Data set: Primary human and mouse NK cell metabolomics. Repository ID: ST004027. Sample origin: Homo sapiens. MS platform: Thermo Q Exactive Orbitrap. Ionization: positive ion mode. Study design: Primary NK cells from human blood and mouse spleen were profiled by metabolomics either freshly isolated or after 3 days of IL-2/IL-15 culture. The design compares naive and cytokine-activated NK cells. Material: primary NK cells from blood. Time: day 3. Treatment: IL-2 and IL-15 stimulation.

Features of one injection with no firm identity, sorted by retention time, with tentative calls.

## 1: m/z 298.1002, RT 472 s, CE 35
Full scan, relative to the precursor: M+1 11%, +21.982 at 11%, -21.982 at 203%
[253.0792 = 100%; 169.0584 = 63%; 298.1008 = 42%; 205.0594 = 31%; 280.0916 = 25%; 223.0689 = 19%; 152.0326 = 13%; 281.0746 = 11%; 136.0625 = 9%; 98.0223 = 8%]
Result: Tentatively Norophthalmic acid, CC(NC(=O)CCC(N)C(=O)O)C(=O)NCC(=O)O or a related isomer (C10H17N3O6, [M+Na]+).
Fragment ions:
  298.1008: C10H17N3NaO6+ precursor
  281.0746: C10H14N2NaO6+ (NH3 lost)
  280.0916: C10H15N3NaO5+ (H2O lost)
  253.0792: C9H14N2NaO5+ (CH3NO lost)
  223.0689: C8H12N2NaO4+ (C2H5NO2 lost)
  205.0594: C8H10N2NaO3+ (C2H7NO3 lost)
  169.0584: C5H10N2NaO3+
  152.0326: C5H7NNaO3+
  98.0223: C2H5NNaO2+
Possible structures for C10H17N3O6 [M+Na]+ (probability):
  Norophthalmic acid, CC(NC(=O)CCC(N)C(=O)O)C(=O)NCC(=O)O, p=51%
  other, p=49%

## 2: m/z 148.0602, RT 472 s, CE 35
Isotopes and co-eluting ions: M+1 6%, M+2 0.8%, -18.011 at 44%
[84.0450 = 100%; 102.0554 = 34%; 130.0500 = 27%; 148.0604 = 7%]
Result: [M+H]+ of C5H9NO4; probably glutamic acid, NC(CCC(=O)O)C(=O)O or a near isomer.
Fragment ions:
  148.0604: C5H10NO4+ precursor
  130.0500: C5H8NO3+ (H2O lost)
  102.0554: C4H8NO2+ (CH2O2 lost)
  84.0450: C4H6NO+ (CH2O2 + H2O lost)
Possible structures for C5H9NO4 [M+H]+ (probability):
  glutamic acid, NC(CCC(=O)O)C(=O)O, p=47%
  other, p=53%

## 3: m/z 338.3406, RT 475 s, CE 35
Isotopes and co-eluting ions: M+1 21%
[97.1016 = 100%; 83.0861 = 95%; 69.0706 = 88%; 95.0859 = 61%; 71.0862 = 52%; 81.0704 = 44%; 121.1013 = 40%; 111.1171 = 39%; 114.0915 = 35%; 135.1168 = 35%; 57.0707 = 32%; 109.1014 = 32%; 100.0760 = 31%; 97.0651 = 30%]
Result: Likely formula C22H43NO ([M+H]+, ion C22H44NO+).
Fragment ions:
  135.1168: C10H15+
  121.1013: C9H13+
  114.0915: C6H12NO+
  111.1171: C8H15+
  109.1014: C8H13+
  100.0760: C5H10NO+
  97.1016: C7H13+
  97.0651: C6H9O+
  95.0859: C7H11+
  83.0861: C6H11+
  81.0704: C6H9+
  71.0862: C5H11+
  69.0706: C5H9+
  57.0707: C4H9+
